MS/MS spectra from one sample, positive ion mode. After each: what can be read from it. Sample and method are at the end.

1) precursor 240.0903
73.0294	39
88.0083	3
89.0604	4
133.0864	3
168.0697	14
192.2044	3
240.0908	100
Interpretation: Fragments with one fitting formula: 89.0604 C4H9O2+, 73.0294 C3H5O2+. tR 42.7 min.

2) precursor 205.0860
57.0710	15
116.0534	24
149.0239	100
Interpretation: Fragments with one fitting formula: 57.0710 C4H9+. tR 42.9 min.

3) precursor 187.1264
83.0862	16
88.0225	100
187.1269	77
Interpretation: Fragments with one fitting formula: 83.0862 C6H11+. tR 42.9 min.

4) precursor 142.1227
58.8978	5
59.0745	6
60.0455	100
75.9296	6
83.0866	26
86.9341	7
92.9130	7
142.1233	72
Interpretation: Fragments with one fitting formula: 83.0866 C6H11+, 60.0455 C2H6NO+. tR 42.9 min.

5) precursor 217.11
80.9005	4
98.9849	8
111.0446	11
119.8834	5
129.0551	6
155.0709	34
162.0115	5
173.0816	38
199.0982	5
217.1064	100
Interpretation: Unassigned. tR 43.0 min.

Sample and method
Mass spectrometer: Q Exactive
Preparation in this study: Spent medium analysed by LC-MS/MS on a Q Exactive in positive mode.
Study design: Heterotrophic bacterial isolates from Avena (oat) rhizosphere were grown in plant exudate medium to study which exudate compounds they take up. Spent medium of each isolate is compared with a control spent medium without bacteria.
Sample: material: spent medium; treatment: no bacteria (control); run type: medium control; method: Q Exactive, positive mode, LC-MS/MS
Data set: Avena isolates exudates uptake
